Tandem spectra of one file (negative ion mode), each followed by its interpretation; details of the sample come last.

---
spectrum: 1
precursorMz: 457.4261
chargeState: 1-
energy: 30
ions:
  59.0138: 100.00  # C2H3O2-
  76.9141: 2.46
  85.7377: 2.21
  189.5268: 2.04
Annotation: Ion formula probably C28H57O4-. This scan alone may not settle the call. RT = 13.4 min

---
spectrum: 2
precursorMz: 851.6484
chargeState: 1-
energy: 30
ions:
  122.9856: 3.12
  168.0431: 63.87  # C4H11NO4P-
  301.2157: 11.87
  303.2333: 3.99
  494.3659: 2.20
  777.6132: 100.00  # C42H86N2O8P-
  778.6085: 23.16
Annotation: C45H92N2O10P-; most likely C43H89N2O8P as [M+CH3COO]-. No structure assigned. Likely class: Sphingolipids. RT = 13.4 min

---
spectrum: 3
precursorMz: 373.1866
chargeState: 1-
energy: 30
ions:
  56.1919: 17.63
  59.0138: 100.00  # C2H3O2-
  67.4912: 20.00
  78.1788: 18.26
  87.0088: 35.57  # C3H3O3-
Annotation: The ion is C18H29O8-. RT = 13.4 min

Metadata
Organism or sample type: Caenorhabditis elegans
MS platform: Thermo Orbitrap ID-X Tribrid
Study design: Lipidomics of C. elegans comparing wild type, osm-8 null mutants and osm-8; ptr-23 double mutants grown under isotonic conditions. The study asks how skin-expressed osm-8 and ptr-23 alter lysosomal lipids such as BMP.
Genotype: wild type
Method: negative mode lipidomics, C18
Medium: NGM plates with OP50, 51 mM NaCl
Material: whole worms (day 1 adults)
Time: day 1 adult
Study: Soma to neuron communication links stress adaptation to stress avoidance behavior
